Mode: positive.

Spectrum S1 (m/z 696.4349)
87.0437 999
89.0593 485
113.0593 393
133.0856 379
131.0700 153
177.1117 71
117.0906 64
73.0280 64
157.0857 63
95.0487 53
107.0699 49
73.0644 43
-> [M+NH4]+ of C30H62O16; best candidate, uncertain: HO-PEG15-OH, OCCOCCOCCOCCOCCOCCOCCOCCOCCOCCOCCOCCOCCOCCOCCO. Elutes at 507 s.
Assigned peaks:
m/z 177.1117 C8H17O4+
m/z 157.0857 C8H13O3+
m/z 133.0856 C6H13O3+
m/z 131.0700 C6H11O3+
m/z 117.0906 C6H13O2+
m/z 113.0593 C6H9O2+
m/z 107.0699 C4H11O3+
m/z 95.0487 C6H7O+
m/z 89.0593 C4H9O2+
m/z 87.0437 C4H7O2+
m/z 73.0644 C4H9O+
m/z 73.0280 C3H5O2+
Chance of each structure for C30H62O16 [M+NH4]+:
HO-PEG15-OH, OCCOCCOCCOCCOCCOCCOCCOCCOCCOCCOCCOCCOCCOCCOCCO 54%
COC(COCCOCCOCCOCCOCCOCCOCCOCCOCCOCCOCCOCCOCCO)OC (in silico) 3%
none of these 43%

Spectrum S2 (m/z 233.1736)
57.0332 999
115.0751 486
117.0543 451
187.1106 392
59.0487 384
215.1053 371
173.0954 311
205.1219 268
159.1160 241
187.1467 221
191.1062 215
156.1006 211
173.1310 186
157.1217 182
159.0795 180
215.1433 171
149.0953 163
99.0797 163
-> Ion formula C12H25O4+; adduct and structure open. Elutes at 536 s.

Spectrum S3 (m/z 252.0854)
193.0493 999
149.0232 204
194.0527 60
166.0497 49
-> Tentative composition C12H14NO5+. Elutes at 545 s.
Assigned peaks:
m/z 193.0493 C10H9O4+
m/z 166.0497 C8H8NO3+
m/z 149.0232 C8H5O3+

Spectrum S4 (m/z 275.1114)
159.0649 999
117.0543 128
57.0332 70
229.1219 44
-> Tentative composition C12H19O7+. Elutes at 527 s.
Assigned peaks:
m/z 159.0649 C7H11O4+
m/z 117.0543 C5H9O3+
m/z 57.0332 C3H5O+
Chance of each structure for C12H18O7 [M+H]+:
2,3-diacetyloxypropyl 4-oxopentanoate, CC(=O)CCC(=O)OCC(COC(C)=O)OC(C)=O 9%
CC(=O)CCC(=O)OC(COC(C)=O)COC(C)=O (in silico) 8%
none of these 83%

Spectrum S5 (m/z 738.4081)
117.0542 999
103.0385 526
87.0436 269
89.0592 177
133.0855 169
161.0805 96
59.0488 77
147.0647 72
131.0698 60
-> [M+NH4]+ of C31H60O18; best candidate, uncertain: COC(=O)COCCOCCOCCOCCOCCOCCOCCOCCOCCOCCOCCOCCOCCOCC(=O)O. Elutes at 520 s.
Assigned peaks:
m/z 161.0805 C7H13O4+
m/z 147.0647 C6H11O4+
m/z 133.0855 C6H13O3+
m/z 131.0698 C6H11O3+
m/z 117.0542 C5H9O3+
m/z 103.0385 C4H7O3+
m/z 89.0592 C4H9O2+
m/z 87.0436 C4H7O2+
m/z 59.0488 C3H7O+
Chance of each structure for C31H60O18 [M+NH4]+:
COC(=O)COCCOCCOCCOCCOCCOCCOCCOCCOCCOCCOCCOCCOCCOCC(=O)O 54%
none of these 46%

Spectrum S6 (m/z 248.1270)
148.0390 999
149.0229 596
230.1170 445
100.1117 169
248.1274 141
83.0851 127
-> [M+H]+ of C14H17NO3, probably 2-(cyclohexylcarbamoyl)benzoic acid, O=C(O)c1ccccc1C(=O)NC1CCCCC1. Likely class: Benzene and substituted derivatives. Elutes at 507 s.
Assigned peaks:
m/z 248.1274 C14H18NO3+ (precursor)
m/z 230.1170 C14H16NO2+
m/z 149.0229 C8H5O3+
m/z 148.0390 C8H6NO2+
m/z 100.1117 C6H14N+
m/z 83.0851 C6H11+
Chance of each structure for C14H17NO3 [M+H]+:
2-(cyclohexylcarbamoyl)benzoic acid, O=C(O)c1ccccc1C(=O)NC1CCCCC1 76%
none of these 24%

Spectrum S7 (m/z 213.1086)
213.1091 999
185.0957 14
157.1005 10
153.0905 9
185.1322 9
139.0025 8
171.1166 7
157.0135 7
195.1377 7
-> Ion formula C9H18NaO4+; adduct and structure open. Another ion of the same compound would help confirm this. Elutes at 573 s.

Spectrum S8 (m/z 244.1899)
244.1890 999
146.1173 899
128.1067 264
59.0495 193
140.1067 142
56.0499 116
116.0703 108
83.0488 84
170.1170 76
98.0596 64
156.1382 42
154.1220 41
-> [M+H]+ of C13H25NO3; best candidate, uncertain: CC(C)(O)CON1C(C)(C)CC(=O)CC1(C)C. Elutes at 559 s.
Assigned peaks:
m/z 244.1890 C13H26NO3+ (precursor)
m/z 170.1170 C9H16NO2+
m/z 156.1382 C9H18NO+
m/z 154.1220 C9H16NO+
m/z 146.1173 C7H16NO2+
m/z 140.1067 C8H14NO+
m/z 128.1067 C7H14NO+
m/z 116.0703 C5H10NO2+
m/z 98.0596 C5H8NO+
m/z 83.0488 C5H7O+
m/z 59.0495 C3H7O+
m/z 56.0499 C3H6N+
Chance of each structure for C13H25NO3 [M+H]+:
CC(C)(O)CON1C(C)(C)CC(=O)CC1(C)C 63%
CC(C)(O)CON1CCC(=O)C(C)(C)C1(C)C 7%
none of these 30%

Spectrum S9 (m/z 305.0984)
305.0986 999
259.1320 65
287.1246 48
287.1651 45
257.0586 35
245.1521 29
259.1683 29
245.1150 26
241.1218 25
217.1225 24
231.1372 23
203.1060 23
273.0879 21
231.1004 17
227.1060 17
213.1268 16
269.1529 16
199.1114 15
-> Reads as calcium adduct ion (CaC11H20N3O3Na+). Elutes at 500 s.

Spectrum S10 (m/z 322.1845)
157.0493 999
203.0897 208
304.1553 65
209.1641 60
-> Likely formula C14H24O7 ([M+NH4]+, ion C14H28NO7+). A better scan would help confirm this. Elutes at 581 s.
Assigned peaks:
m/z 157.0493 C7H9O4+

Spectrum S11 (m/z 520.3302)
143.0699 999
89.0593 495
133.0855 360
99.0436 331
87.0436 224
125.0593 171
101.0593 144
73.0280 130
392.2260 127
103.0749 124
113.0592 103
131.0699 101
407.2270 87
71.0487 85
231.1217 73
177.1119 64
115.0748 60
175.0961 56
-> Likely formula C22H46O12 ([M+NH4]+, ion C22H50NO12+). Elutes at 518 s.
Assigned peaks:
m/z 407.2270 C19H35O9+
m/z 231.1217 C11H19O5+
m/z 177.1119 C8H17O4+
m/z 175.0961 C8H15O4+
m/z 143.0699 C7H11O3+
m/z 133.0855 C6H13O3+
m/z 131.0699 C6H11O3+
m/z 125.0593 C7H9O2+
m/z 115.0748 C6H11O2+
m/z 113.0592 C6H9O2+
m/z 103.0749 C5H11O2+
m/z 101.0593 C5H9O2+
m/z 99.0436 C5H7O2+
m/z 89.0593 C4H9O2+
m/z 87.0436 C4H7O2+
m/z 73.0280 C3H5O2+
m/z 71.0487 C4H7O+
Chance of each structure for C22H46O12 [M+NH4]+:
undecaethylene glycol, OCCOCCOCCOCCOCCOCCOCCOCCOCCOCCOCCO 10%
none of these 90%

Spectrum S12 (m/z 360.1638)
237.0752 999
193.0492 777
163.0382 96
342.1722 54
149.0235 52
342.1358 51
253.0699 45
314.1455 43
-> Likely formula C16H22O8 ([M+NH4]+, ion C16H26NO8+). Elutes at 560 s.

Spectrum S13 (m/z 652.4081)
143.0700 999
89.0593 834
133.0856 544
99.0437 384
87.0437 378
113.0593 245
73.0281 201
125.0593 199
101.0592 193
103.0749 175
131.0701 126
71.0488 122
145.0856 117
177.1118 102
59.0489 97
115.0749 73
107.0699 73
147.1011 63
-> [M+NH4]+ of C28H58O15; a weak lead is HO-PEG14-OH, OCCOCCOCCOCCOCCOCCOCCOCCOCCOCCOCCOCCOCCOCCO or something close to it. Elutes at 572 s.
Assigned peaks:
m/z 177.1118 C8H17O4+
m/z 147.1011 C7H15O3+
m/z 145.0856 C7H13O3+
m/z 143.0700 C7H11O3+
m/z 133.0856 C6H13O3+
m/z 131.0701 C6H11O3+
m/z 125.0593 C7H9O2+
m/z 115.0749 C6H11O2+
m/z 113.0593 C6H9O2+
m/z 107.0699 C4H11O3+
m/z 103.0749 C5H11O2+
m/z 101.0592 C5H9O2+
m/z 99.0437 C5H7O2+
m/z 89.0593 C4H9O2+
m/z 87.0437 C4H7O2+
m/z 73.0281 C3H5O2+
m/z 71.0488 C4H7O+
m/z 59.0489 C3H7O+

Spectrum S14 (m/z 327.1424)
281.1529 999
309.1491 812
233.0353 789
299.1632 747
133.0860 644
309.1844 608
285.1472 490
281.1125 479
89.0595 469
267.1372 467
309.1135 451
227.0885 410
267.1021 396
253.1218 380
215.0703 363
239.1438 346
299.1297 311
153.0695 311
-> Ion formula C16H23O7+; adduct and structure open. A better scan would help confirm this. Elutes at 550 s.

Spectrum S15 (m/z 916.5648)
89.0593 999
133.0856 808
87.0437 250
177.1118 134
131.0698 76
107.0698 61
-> [M+NH4]+ of C40H82O21, probably OCCOCCOCCOCCOCCOCCOCCOCCOCCOCCOCCOCCOCCOCCOCCOCCOCCOCCOCCOCCO. Likely class: Organooxygen compounds. Elutes at 505 s.
Assigned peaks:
m/z 177.1118 C8H17O4+
m/z 133.0856 C6H13O3+
m/z 131.0698 C6H11O3+
m/z 107.0698 C4H11O3+
m/z 89.0593 C4H9O2+
m/z 87.0437 C4H7O2+
Chance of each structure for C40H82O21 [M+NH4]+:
OCCOCCOCCOCCOCCOCCOCCOCCOCCOCCOCCOCCOCCOCCOCCOCCOCCOCCOCCOCCO 77%
none of these 23%

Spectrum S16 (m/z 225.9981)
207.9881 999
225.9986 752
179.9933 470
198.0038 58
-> [M+H]+ of C9H7NO2S2, probably 2-(1,3-benzothiazol-2-ylsulfanyl)acetic acid, O=C(O)CSc1nc2ccccc2s1. Elutes at 588 s.
Assigned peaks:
m/z 225.9986 C9H8NO2S2+ (precursor)
m/z 207.9881 C9H6NOS2+
m/z 198.0038 C8H8NOS2+
m/z 179.9933 C8H6NS2+
Chance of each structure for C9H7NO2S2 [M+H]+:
2-(1,3-benzothiazol-2-ylsulfanyl)acetic acid, O=C(O)CSc1nc2ccccc2s1 79%
none of these 21%

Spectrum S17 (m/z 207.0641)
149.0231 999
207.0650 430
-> Ion formula C11H11O4+; adduct and structure open. A better scan would help confirm this. Elutes at 514 s.
Assigned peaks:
m/z 207.0650 C11H11O4+ (precursor)
m/z 149.0231 C8H5O3+

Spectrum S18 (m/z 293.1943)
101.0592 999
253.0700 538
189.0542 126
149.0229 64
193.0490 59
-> Likely formula C14H28O6 ([M+H]+, ion C14H29O6+). Elutes at 546 s.
Assigned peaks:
m/z 101.0592 C5H9O2+

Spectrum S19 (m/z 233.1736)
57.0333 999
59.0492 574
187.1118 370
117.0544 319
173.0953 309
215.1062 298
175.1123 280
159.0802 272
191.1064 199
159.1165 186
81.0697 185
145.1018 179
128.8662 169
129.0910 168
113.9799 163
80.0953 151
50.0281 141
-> Likely formula C12H24O4 ([M+H]+, ion C12H25O4+). Elutes at 547 s.

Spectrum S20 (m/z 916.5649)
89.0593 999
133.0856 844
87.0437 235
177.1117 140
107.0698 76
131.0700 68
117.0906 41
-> [M+NH4]+ of C40H82O21, probably OCCOCCOCCOCCOCCOCCOCCOCCOCCOCCOCCOCCOCCOCCOCCOCCOCCOCCOCCOCCO. Likely class: Organooxygen compounds. Elutes at 516 s.
Assigned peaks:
m/z 177.1117 C8H17O4+
m/z 133.0856 C6H13O3+
m/z 131.0700 C6H11O3+
m/z 117.0906 C6H13O2+
m/z 107.0698 C4H11O3+
m/z 89.0593 C4H9O2+
m/z 87.0437 C4H7O2+
Chance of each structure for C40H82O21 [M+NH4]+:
OCCOCCOCCOCCOCCOCCOCCOCCOCCOCCOCCOCCOCCOCCOCCOCCOCCOCCOCCOCCO 77%
none of these 23%

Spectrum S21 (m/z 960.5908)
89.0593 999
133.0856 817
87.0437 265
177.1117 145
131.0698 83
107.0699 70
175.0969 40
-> [M+NH4]+ of C42H86O22, probably OCCOCCOCCOCCOCCOCCOCCOCCOCCOCCOCCOCCOCCOCCOCCOCCOCCOCCOCCOCCOCCO. Likely class: Organooxygen compounds. Elutes at 522 s.
Assigned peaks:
m/z 177.1117 C8H17O4+
m/z 175.0969 C8H15O4+
m/z 133.0856 C6H13O3+
m/z 131.0698 C6H11O3+
m/z 107.0699 C4H11O3+
m/z 89.0593 C4H9O2+
m/z 87.0437 C4H7O2+
Chance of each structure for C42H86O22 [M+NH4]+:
OCCOCCOCCOCCOCCOCCOCCOCCOCCOCCOCCOCCOCCOCCOCCOCCOCCOCCOCCOCCOCCO 77%
none of these 23%

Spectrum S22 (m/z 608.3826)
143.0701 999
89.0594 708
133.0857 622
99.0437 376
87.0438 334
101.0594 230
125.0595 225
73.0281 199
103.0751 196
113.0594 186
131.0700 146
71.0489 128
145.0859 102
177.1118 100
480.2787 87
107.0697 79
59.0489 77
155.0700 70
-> [M+NH4]+ of C26H54O14; a weak lead is HO-PEG13-OH, OCCOCCOCCOCCOCCOCCOCCOCCOCCOCCOCCOCCOCCO or something close to it. Elutes at 556 s.
Assigned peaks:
m/z 177.1118 C8H17O4+
m/z 155.0700 C8H11O3+
m/z 145.0859 C7H13O3+
m/z 143.0701 C7H11O3+
m/z 133.0857 C6H13O3+
m/z 131.0700 C6H11O3+
m/z 125.0595 C7H9O2+
m/z 113.0594 C6H9O2+
m/z 107.0697 C4H11O3+
m/z 103.0751 C5H11O2+
m/z 101.0594 C5H9O2+
m/z 99.0437 C5H7O2+
m/z 89.0594 C4H9O2+
m/z 87.0438 C4H7O2+
m/z 73.0281 C3H5O2+
m/z 71.0489 C4H7O+
m/z 59.0489 C3H7O+
Chance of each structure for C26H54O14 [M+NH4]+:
HO-PEG13-OH, OCCOCCOCCOCCOCCOCCOCCOCCOCCOCCOCCOCCOCCO 17%
none of these 83%

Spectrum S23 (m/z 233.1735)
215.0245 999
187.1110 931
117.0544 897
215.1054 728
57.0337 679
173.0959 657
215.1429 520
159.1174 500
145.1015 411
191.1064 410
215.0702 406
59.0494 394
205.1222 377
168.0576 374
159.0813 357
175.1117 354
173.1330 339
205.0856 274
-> Tentative composition C12H25O4+. Elutes at 548 s.

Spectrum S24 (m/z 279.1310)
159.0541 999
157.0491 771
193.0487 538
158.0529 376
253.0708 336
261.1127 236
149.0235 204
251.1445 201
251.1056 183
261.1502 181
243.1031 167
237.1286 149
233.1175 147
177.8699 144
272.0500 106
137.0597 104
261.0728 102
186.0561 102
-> By mass alone: 157.0491 C7H9O4+, 137.0597 C8H9O2+. Elutes at 582 s.

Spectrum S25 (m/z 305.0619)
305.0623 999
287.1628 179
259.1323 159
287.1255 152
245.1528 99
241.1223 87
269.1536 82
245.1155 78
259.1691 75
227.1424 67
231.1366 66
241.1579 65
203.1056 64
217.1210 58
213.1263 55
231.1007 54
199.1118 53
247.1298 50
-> Ion formula C13H14NaO7+; adduct and structure open. Another ion of the same compound would help confirm this. Elutes at 513 s.

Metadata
Source given for the study: environmental samples
Acquired on: LTQ Orbitrap Elite
Sample: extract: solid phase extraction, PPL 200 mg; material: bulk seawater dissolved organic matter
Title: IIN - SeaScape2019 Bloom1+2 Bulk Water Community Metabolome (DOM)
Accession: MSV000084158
